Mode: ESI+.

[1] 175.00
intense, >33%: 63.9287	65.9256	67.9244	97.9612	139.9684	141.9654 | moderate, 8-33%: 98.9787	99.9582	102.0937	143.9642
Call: Reads as inorganic or metal-containing ion. RT 5.7 min.

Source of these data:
Source given for the study: Air samples (PM2.5)
Mass spectrometer: Q Exactive HF-X
Preparation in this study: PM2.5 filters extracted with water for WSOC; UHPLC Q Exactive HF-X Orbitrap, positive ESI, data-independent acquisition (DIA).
Extract: water (water-soluble organic compounds)
Material: PM2.5 air particulate
Title: MCOH LC-Orbitrap HRMS ESI+ WSOC Dataset
